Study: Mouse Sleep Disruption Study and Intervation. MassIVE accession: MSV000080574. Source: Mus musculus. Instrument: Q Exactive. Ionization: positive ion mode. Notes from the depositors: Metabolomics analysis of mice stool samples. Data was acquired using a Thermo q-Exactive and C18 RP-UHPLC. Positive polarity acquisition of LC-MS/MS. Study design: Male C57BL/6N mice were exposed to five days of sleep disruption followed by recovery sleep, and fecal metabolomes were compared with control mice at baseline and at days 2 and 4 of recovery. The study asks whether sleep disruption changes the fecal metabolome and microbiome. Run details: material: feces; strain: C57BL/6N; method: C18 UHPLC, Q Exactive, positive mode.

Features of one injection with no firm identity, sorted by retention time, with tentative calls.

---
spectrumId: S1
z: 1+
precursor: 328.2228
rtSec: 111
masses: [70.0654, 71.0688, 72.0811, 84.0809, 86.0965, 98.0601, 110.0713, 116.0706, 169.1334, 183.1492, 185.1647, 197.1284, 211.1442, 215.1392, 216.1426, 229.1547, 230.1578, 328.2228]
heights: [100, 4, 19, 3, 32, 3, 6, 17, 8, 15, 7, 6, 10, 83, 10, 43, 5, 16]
[M+H]+ of C16H29N3O4; a weak lead is CCC(C)C(NC(=O)C1CCCN1C(=O)C(N)C(C)C)C(=O)O or something close to it. Likely class: Carboxylic acids and derivatives. (p = 0.52).
Fragment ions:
  328.2228 C16H30N3O4+ precursor
  229.1547 C11H21N2O3+ loss of C5H9NO
  215.1392 C10H19N2O3+ loss of C6H11NO
  211.1442 C11H19N2O2+ loss of C5H11NO2
  197.1284 C10H17N2O2+ loss of C6H13NO2
  185.1647 C10H21N2O+ loss of C6H9NO3
  183.1492 C10H19N2O+ loss of C6H11NO3
  169.1334 C9H17N2O+ loss of C7H13NO3
  116.0706 C5H10NO2+
  110.0713 C5H8N3+
  86.0965 C5H12N+
  72.0811 C4H10N+
  70.0654 C4H8N+
Possible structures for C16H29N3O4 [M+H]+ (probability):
  Ile-Pro-Val, CCC(C)C(N)C(=O)N1CCCC1C(=O)NC(C(=O)O)C(C)C: 0.28
  Leu-Pro-Val, CC(C)CC(N)C(=O)N1CCCC1C(=O)NC(C(=O)O)C(C)C: 0.10
  CCC(C)C(NC(=O)C1CCCN1C(=O)C(N)C(C)C)C(=O)O: 0.03
  other: 0.59

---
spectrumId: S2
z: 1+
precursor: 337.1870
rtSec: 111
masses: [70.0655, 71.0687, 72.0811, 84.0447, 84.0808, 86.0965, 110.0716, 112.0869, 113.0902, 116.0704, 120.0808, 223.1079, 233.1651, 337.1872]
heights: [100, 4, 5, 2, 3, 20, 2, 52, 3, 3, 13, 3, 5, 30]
Tentative composition C16H25N4O4+. This ion alone may not settle the call. (p = 0.73).
Fragment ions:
  337.1872 C16H25N4O4+ precursor
  233.1651 C14H21N2O+ loss of C2H4N2O3
  112.0869 C5H10N3+
  86.0965 C5H12N+
  72.0811 C4H10N+
  70.0655 C4H8N+

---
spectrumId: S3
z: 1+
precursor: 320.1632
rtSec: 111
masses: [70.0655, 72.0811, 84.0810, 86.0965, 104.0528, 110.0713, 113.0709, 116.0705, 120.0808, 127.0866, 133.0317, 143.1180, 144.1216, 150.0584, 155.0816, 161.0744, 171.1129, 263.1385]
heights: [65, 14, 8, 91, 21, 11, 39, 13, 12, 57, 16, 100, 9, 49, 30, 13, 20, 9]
Formula candidates: C13H26N3O4S+ 0.88. If right, neutral C13H25N3O4S, [M+H]+. Assuming C13H26N3O4S+: fragments: 171.1129 C8H15N2O2+, 161.0744 C6H13N2OS+, 155.0816 C7H11N2O2+, 150.0584 C5H12NO2S+, 143.1180 C7H15N2O+, 133.0317 C5H9O2S+, 127.0866 C6H11N2O+, 116.0705 C5H10NO2+, 113.0709 C5H9N2O+, 110.0713 C5H8N3+, 104.0528 C4H10NS+, 86.0965 C5H12N+, 84.0810 C5H10N+, 72.0811 C4H10N+, 70.0655 C4H8N+. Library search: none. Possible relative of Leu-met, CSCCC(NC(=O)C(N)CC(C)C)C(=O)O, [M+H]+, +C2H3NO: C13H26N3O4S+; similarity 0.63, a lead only.

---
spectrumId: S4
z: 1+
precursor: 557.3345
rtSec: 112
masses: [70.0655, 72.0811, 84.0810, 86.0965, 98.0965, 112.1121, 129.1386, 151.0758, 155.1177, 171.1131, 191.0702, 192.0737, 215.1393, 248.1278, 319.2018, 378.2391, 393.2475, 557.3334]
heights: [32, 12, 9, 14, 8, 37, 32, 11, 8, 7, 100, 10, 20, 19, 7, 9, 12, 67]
Likely formula C30H44N4O6 ([M+H]+, ion C30H45N4O6+). (p = 0.78).
Fragment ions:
  557.3334 C30H45N4O6+ precursor
  393.2475 C20H33N4O4+ loss of C10H12O2
  378.2391 C20H32N3O4+ loss of C10H13NO2
  319.2018 C18H27N2O3+
  248.1278 C14H18NO3+
  215.1393 C10H19N2O3+
  191.0702 C11H11O3+
  171.1131 C8H15N2O2+
  155.1177 C8H15N2O+
  151.0758 C9H11O2+
  129.1386 C7H17N2+
  112.1121 C7H14N+
  98.0965 C6H12N+
  86.0965 C5H12N+
  84.0810 C5H10N+
  72.0811 C4H10N+
  70.0655 C4H8N+

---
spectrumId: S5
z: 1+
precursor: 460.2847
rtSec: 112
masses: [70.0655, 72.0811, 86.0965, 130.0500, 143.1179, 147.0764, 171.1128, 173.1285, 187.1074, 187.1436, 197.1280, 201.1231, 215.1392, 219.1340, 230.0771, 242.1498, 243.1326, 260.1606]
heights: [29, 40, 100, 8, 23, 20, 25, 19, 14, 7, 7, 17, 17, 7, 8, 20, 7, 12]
Low-mass fragments fit 147.0764 C5H11N2O3+, 130.0500 C5H8NO3+, 86.0965 C5H12N+, 72.0811 C4H10N+, 70.0655 C4H8N+. Possible markers: 86.0965 (leucine or isoleucine immonium), 70.0655 (proline immonium). Formula: undetermined. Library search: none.

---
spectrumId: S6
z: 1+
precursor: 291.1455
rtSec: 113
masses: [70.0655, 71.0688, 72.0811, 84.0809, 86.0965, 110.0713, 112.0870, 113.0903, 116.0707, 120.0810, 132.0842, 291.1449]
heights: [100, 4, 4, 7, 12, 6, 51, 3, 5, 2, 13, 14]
Formula candidates: C14H19N4O3+ 0.61. If right, neutral C14H18N4O3, [M+H]+. Assuming C14H19N4O3+: peaks explained: 116.0707 C5H10NO2+, 112.0870 C5H10N3+, 110.0713 C5H8N3+, 86.0965 C5H12N+, 84.0809 C5H10N+, 72.0811 C4H10N+, 70.0655 C4H8N+. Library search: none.

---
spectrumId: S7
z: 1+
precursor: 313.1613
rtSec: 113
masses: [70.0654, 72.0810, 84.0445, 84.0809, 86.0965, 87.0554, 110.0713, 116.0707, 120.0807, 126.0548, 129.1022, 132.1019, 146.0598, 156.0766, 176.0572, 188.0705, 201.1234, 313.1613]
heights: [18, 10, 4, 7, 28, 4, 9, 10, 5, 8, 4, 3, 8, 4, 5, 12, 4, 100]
Low-mass fragments fit 156.0766 C6H10N3O2+, 116.0707 C5H10NO2+, 87.0554 C3H7N2O+, 86.0965 C5H12N+, 84.0809 C5H10N+, 84.0445 C4H6NO+, 72.0810 C4H10N+, 70.0654 C4H8N+. Possible markers: 86.0965 (leucine or isoleucine immonium), 84.0809 (lysine or pipecolate immonium), 70.0654 (proline immonium). Formula: undetermined. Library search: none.

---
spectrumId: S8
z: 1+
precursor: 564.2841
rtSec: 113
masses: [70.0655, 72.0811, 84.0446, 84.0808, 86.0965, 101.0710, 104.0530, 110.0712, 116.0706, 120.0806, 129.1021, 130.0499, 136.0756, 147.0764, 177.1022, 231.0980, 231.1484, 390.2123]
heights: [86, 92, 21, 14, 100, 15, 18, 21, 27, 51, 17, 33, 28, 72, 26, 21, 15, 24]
Low-mass fragments fit 147.0764 C5H11N2O3+, 130.0499 C5H8NO3+, 116.0706 C5H10NO2+, 110.0712 C5H8N3+, 101.0710 C4H9N2O+, 86.0965 C5H12N+, 84.0808 C5H10N+, 84.0446 C4H6NO+, 72.0811 C4H10N+, 70.0655 C4H8N+. Possible markers: 110.0712 (histidine immonium), 86.0965 (leucine or isoleucine immonium), 84.0446 (glutamate or glutamine fragment). Formula: undetermined. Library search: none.

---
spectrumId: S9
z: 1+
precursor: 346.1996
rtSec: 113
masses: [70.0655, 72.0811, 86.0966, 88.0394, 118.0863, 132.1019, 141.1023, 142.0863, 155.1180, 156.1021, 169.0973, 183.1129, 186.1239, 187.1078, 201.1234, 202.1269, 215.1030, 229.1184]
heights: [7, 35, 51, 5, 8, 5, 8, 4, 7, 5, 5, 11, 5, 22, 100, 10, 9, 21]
[M+H]+ of C15H27N3O6; a weak lead is Asp-Leu-Val, CC(C)CC(NC(=O)C(N)CC(=O)O)C(=O)NC(C(=O)O)C(C)C or something close to it. (p = 0.52).
Fragment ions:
  229.1184 C10H17N2O4+ loss of C5H11NO2
  215.1030 C9H15N2O4+ loss of C6H13NO2
  201.1234 C9H17N2O3+ loss of C6H11NO3
  187.1078 C8H15N2O3+ loss of C7H13NO3
  186.1239 C8H16N3O2+ loss of C7H12O4
  183.1129 C9H15N2O2+ loss of C6H13NO4
  169.0973 C8H13N2O2+ loss of C7H15NO4
  156.1021 C8H14NO2+ loss of C7H14N2O4
  155.1180 C8H15N2O+ loss of C7H13NO5
  142.0863 C7H12NO2+
  141.1023 C7H13N2O+
  132.1019 C6H14NO2+
  118.0863 C5H12NO2+
  88.0394 C3H6NO2+
  86.0966 C5H12N+
  72.0811 C4H10N+
  70.0655 C4H8N+
Possible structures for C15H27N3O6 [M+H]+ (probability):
  Asp-Leu-Val, CC(C)CC(NC(=O)C(N)CC(=O)O)C(=O)NC(C(=O)O)C(C)C: 0.08
  Asp-Ile-Val, CCC(C)C(NC(=O)C(N)CC(=O)O)C(=O)NC(C(=O)O)C(C)C: 0.07
  other: 0.85

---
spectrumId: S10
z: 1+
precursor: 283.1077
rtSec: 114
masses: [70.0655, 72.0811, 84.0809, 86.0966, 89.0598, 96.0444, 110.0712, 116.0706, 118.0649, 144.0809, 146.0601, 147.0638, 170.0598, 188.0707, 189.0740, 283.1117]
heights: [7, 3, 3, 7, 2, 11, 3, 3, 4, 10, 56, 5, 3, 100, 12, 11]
Composition C16H15N2O3+; not identified further. A better scan would help confirm this. (p = 0.92).
Fragment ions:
  188.0707 C11H10NO2+ loss of C5H5NO
  146.0601 C9H8NO+ loss of C7H7NO2
  144.0809 C10H10N+ loss of C6H5NO3
  118.0649 C8H8N+ loss of C8H7NO3
  96.0444 C5H6NO+ loss of C11H9NO2
  70.0655 C4H8N+
Possible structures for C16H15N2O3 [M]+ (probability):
  O=C(O)C(Cc1c[nH]c2ccccc12)[n+]1cccc(O)c1 (in silico): 0.18
  other: 0.82

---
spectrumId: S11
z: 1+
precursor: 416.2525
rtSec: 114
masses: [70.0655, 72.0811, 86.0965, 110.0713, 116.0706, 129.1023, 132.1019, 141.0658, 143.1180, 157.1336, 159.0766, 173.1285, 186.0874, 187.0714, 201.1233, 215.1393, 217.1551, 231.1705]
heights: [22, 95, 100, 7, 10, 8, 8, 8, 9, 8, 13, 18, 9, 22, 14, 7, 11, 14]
Likely formula C18H33N5O6 ([M+H]+, ion C18H34N5O6+). A better scan would help confirm this. (p = 0.79).
Fragment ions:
  231.1705 C11H23N2O3+ loss of C7H11N3O3
  217.1551 C10H21N2O3+ loss of C8H13N3O3
  215.1393 C10H19N2O3+
  201.1233 C9H17N2O3+
  187.0714 C7H11N2O4+
  186.0874 C7H12N3O3+
  173.1285 C8H17N2O2+
  159.0766 C6H11N2O3+
  157.1336 C8H17N2O+
  143.1180 C7H15N2O+
  141.0658 C6H9N2O2+
  132.1019 C6H14NO2+
  129.1023 C6H13N2O+
  116.0706 C5H10NO2+
  110.0713 C5H8N3+
  86.0965 C5H12N+
  72.0811 C4H10N+
  70.0655 C4H8N+

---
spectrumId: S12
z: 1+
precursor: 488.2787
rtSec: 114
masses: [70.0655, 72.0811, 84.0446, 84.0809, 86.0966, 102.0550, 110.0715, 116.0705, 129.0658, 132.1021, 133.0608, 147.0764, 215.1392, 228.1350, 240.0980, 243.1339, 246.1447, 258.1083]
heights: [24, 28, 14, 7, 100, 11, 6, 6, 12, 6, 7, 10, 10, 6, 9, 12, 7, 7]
Low-mass fragments fit 147.0764 C5H11N2O3+, 132.1021 C6H14NO2+, 129.0658 C5H9N2O2+, 116.0705 C5H10NO2+, 102.0550 C4H8NO2+, 86.0966 C5H12N+, 84.0809 C5H10N+, 84.0446 C4H6NO+, 72.0811 C4H10N+, 70.0655 C4H8N+. Possible markers: 86.0966 (leucine or isoleucine immonium), 70.0655 (proline immonium). Formula candidates: C23H42N3O6S+ 0.18. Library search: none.

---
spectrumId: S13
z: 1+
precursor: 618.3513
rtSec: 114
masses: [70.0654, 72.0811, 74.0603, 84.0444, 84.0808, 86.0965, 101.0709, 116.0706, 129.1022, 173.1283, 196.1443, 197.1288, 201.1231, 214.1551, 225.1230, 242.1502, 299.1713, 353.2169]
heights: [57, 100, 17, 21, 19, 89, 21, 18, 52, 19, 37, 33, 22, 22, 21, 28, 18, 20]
Low-mass fragments fit 116.0706 C5H10NO2+, 101.0709 C4H9N2O+, 86.0965 C5H12N+, 84.0808 C5H10N+, 84.0444 C4H6NO+, 74.0603 C3H8NO+, 72.0811 C4H10N+, 70.0654 C4H8N+. Possible markers: 86.0965 (leucine or isoleucine immonium), 84.0808 (lysine or pipecolate immonium), 84.0444 (glutamate or glutamine fragment). Formula: undetermined. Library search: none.

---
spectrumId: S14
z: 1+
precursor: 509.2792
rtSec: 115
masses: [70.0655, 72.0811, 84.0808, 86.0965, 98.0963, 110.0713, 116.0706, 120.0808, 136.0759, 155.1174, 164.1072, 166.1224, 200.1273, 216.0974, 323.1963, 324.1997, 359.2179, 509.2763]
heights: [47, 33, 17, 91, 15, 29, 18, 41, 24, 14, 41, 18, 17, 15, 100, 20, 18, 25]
Low-mass fragments fit 164.1072 C10H14NO+, 136.0759 C8H10NO+, 116.0706 C5H10NO2+, 98.0963 C6H12N+, 86.0965 C5H12N+, 84.0808 C5H10N+, 72.0811 C4H10N+, 70.0655 C4H8N+. Possible markers: 136.0759 (tyrosine immonium), 86.0965 (leucine or isoleucine immonium), 84.0808 (lysine or pipecolate immonium). Formula: undetermined. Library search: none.

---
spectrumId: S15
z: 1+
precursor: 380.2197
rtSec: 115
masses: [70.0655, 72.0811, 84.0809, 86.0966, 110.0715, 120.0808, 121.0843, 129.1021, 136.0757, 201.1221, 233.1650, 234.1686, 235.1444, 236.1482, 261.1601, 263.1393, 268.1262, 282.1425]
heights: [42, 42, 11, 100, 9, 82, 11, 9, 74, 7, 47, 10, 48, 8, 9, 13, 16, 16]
[M+H]+ of C19H29N3O5; a weak lead is Tyr-Val-Val, CC(C)C(NC(=O)C(NC(=O)C(N)Cc1ccc(O)cc1)C(C)C)C(=O)O or something close to it. (p = 0.52).
Fragment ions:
  263.1393 C14H19N2O3+ loss of C5H11NO2
  261.1601 C15H21N2O2+ loss of C4H9NO3
  235.1444 C13H19N2O2+ loss of C6H11NO3
  233.1650 C14H21N2O+ loss of C5H9NO4
  136.0757 C8H10NO+
  129.1021 C6H13N2O+
  110.0715 C5H8N3+
  86.0966 C5H12N+
  84.0809 C5H10N+
  72.0811 C4H10N+
  70.0655 C4H8N+
Possible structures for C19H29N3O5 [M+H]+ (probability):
  Tyr-Val-Val, CC(C)C(NC(=O)C(NC(=O)C(N)Cc1ccc(O)cc1)C(C)C)C(=O)O: 0.35
  other: 0.65

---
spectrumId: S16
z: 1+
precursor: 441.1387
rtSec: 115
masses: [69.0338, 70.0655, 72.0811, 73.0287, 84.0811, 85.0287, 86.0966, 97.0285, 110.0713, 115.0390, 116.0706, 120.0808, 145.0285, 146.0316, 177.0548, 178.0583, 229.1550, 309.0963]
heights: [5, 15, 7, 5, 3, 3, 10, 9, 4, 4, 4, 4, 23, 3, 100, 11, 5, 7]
Low-mass fragments fit 86.0966 C5H12N+, 72.0811 C4H10N+, 70.0655 C4H8N+. Formula: undetermined. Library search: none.

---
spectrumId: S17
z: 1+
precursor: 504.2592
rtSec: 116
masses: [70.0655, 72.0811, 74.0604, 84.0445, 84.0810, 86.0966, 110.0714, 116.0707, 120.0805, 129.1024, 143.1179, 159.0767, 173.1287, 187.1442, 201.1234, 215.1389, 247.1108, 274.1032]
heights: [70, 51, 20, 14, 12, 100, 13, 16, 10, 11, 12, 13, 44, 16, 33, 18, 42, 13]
Low-mass fragments fit 129.1024 C6H13N2O+, 116.0707 C5H10NO2+, 86.0966 C5H12N+, 84.0810 C5H10N+, 84.0445 C4H6NO+, 74.0604 C3H8NO+, 72.0811 C4H10N+, 70.0655 C4H8N+. Possible markers: 86.0966 (leucine or isoleucine immonium), 70.0655 (proline immonium). Formula: undetermined. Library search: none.

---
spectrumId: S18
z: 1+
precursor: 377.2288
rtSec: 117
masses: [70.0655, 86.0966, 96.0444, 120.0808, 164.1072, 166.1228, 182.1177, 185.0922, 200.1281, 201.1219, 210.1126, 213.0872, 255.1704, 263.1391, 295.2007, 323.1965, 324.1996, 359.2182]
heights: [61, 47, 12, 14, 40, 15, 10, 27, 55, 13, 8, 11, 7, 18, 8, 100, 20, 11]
Likely formula C17H32N2O7 ([M+H]+, ion C17H33N2O7+). (p = 0.87).
Fragment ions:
  359.2182 C17H31N2O6+ loss of H2O
  323.1965 C17H27N2O4+ loss of 3 H2O
  295.2007 C16H27N2O3+ loss of CH6O4
  263.1391 C14H19N2O3+ loss of C3H14O4
  255.1704 C13H23N2O3+ loss of C4H10O4
  200.1281 C10H18NO3+ loss of C7H15NO4
  185.0922 C8H13N2O3+ loss of C9H20O4
  182.1177 C10H16NO2+ loss of C7H17NO5
  166.1228 C10H16NO+
  164.1072 C10H14NO+
  96.0444 C5H6NO+
  86.0966 C5H12N+
  70.0655 C4H8N+

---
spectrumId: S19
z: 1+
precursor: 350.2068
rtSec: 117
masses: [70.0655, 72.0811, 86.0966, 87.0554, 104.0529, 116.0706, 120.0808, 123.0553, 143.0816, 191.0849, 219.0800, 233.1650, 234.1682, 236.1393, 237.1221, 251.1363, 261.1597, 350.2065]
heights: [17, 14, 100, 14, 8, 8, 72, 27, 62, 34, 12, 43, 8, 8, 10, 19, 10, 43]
[M+H]+ of C18H27N3O4; a weak lead is Leu-Ala-Phe, CC(C)CC(N)C(=O)NC(C)C(=O)NC(Cc1ccccc1)C(=O)O or something close to it. Likely class: Polypeptides. (p = 0.52).
Fragment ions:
  350.2065 C18H28N3O4+ precursor
  261.1597 C15H21N2O2+ loss of C3H7NO2
  237.1221 C12H17N2O3+ loss of C6H11NO
  236.1393 C12H18N3O2+ loss of C6H10O2
  233.1650 C14H21N2O+ loss of C4H7NO3
  191.0849 C15H11+ loss of C3H17N3O4
  143.0816 C6H11N2O2+
  123.0553 C6H7N2O+
  116.0706 C5H10NO2+
  87.0554 C3H7N2O+
  86.0966 C5H12N+
  72.0811 C4H10N+
  70.0655 C4H8N+

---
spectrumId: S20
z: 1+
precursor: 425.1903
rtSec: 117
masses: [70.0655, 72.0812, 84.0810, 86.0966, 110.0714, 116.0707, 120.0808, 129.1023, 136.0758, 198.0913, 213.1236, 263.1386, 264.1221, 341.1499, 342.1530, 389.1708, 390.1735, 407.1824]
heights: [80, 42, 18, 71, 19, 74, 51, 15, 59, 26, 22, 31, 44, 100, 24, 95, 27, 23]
Likely formula C20H28N2O8 ([M+H]+, ion C20H29N2O8+). Likely class: Carboxylic acids and derivatives. (p = 0.89).
Fragment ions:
  407.1824 C20H27N2O7+ loss of H2O
  389.1708 C20H25N2O6+ loss of 2 H2O
  341.1499 C19H21N2O4+ loss of CH8O4
  264.1221 C14H18NO4+ loss of C6H11NO4
  263.1386 C14H19N2O3+ loss of C6H10O5
  213.1236 C10H17N2O3+
  198.0913 C13H12NO+
  136.0758 C8H10NO+
  129.1023 C6H13N2O+
  116.0707 C5H10NO2+
  86.0966 C5H12N+
  84.0810 C5H10N+
  72.0812 C4H10N+
  70.0655 C4H8N+
Possible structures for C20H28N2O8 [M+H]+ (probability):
  O=C(CNC(Cc1ccccc1)C(=O)N1CCCC1C(=O)O)C(O)C(O)C(O)CO (in silico): 0.12
  O=C(O)C1CCCN1C(=O)C(Cc1ccccc1)NCC1(O)OC(CO)C(O)C1O (in silico): 0.04
  other: 0.84

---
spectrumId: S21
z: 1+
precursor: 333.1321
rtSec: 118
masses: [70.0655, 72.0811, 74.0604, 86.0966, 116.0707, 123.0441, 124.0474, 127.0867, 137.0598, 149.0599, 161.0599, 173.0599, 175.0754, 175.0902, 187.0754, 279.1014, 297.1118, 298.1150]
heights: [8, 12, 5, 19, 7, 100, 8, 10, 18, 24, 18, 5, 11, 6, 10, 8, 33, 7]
Mass differences fit 2 H2O to 297.1118, C6H10O4 to 187.0754. Low-mass fragments fit 127.0867 C6H11N2O+, 123.0441 C7H7O2+, 116.0707 C5H10NO2+, 86.0966 C5H12N+, 74.0604 C3H8NO+, 72.0811 C4H10N+, 70.0655 C4H8N+. Possible markers: 86.0966 (leucine or isoleucine immonium). Formula: undetermined. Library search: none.

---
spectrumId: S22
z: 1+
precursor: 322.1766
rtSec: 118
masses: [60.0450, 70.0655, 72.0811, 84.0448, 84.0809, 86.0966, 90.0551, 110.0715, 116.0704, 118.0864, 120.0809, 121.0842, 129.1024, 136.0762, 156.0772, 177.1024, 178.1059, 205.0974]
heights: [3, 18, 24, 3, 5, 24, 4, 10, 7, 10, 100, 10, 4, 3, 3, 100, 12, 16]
Likely Gly-Phe-Val, CC(C)C(NC(=O)C(Cc1ccccc1)NC(=O)CN)C(=O)O or a close isomer (C16H23N3O4, [M+H]+). Likely class: Carboxylic acids and derivatives. (p = 0.73).
Fragment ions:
  205.0974 C11H13N2O2+ loss of C5H11NO2
  177.1024 C10H13N2O+ loss of C6H11NO3
  129.1024 C6H13N2O+ loss of C10H11NO3
  118.0864 C5H12NO2+
  116.0704 C5H10NO2+
  110.0715 C5H8N3+
  90.0551 C3H8NO2+
  86.0966 C5H12N+
  84.0809 C5H10N+
  72.0811 C4H10N+
  70.0655 C4H8N+
Possible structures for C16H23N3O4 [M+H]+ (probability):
  Gly-Phe-Val, CC(C)C(NC(=O)C(Cc1ccccc1)NC(=O)CN)C(=O)O: 0.73
  other: 0.27

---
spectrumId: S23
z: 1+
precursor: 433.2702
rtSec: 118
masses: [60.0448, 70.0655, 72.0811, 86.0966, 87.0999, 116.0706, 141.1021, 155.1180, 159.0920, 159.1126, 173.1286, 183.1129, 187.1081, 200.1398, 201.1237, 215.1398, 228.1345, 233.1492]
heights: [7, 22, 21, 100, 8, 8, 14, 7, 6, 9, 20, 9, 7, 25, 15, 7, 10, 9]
Low-mass fragments fit 159.0920 C10H11N2+, 155.1180 C8H15N2O+, 116.0706 C5H10NO2+, 86.0966 C5H12N+, 72.0811 C4H10N+, 70.0655 C4H8N+, 60.0448 C2H6NO+. Possible markers: 86.0966 (leucine or isoleucine immonium), 70.0655 (proline immonium). Formula candidates: C24H37N2O5+ 0.22. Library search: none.

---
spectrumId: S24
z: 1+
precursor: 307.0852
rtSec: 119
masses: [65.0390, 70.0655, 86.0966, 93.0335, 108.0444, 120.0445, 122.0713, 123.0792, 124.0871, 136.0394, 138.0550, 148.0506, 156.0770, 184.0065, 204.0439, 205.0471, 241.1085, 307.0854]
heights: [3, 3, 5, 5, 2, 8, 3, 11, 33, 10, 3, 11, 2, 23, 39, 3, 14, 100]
Likely Cc1cc(C)nc(NS(=O)(=O)c2ccc(NC=O)cc2)n1 (C13H14N4O3S, [M+H]+). Likely class: Benzene and substituted derivatives. (p = 0.72).
Fragment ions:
  307.0854 C13H15N4O3S+ precursor
  241.1085 C13H13N4O+ loss of H2O2S
  204.0439 C6H10N3O3S+ loss of C7H5N
  184.0065 C7H6NO3S+ (*S(=O)(=O)c1ccc(NC=O)cc1)
  156.0770 C6H10N3O2+ loss of C7H5NOS
  148.0506 C7H6N3O+ loss of C6H9NO2S
  138.0550 C7H8NO2+ loss of C6H7N3OS
  136.0394 C7H6NO2+ loss of C6H9N3OS
  124.0871 C6H10N3+ (*Nc1nc(C)cc(C)n1)
  123.0792 C6H9N3+•
  122.0713 C6H8N3+ (*Nc1nc(C)cc(C)n1)
  120.0445 C7H6NO+ (*c1ccc(NC=O)cc1)
  108.0444 C6H6NO+ loss of C7H9N3O2S
  93.0335 C6H5O+
  70.0655 C4H8N+
  65.0390 C5H5+
Possible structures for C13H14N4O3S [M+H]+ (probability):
  Cc1cc(C)nc(NS(=O)(=O)c2ccc(NC=O)cc2)n1: 0.72
  other: 0.28

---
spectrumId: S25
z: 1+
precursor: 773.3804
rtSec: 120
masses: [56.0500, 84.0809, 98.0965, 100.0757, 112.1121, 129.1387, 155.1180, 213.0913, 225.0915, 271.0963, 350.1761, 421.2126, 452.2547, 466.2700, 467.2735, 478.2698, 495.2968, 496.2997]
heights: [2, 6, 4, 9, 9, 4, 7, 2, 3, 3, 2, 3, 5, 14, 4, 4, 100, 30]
Low-mass fragments fit 155.1180 C8H15N2O+, 112.1121 C7H14N+, 84.0809 C5H10N+. Formula: undetermined. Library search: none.
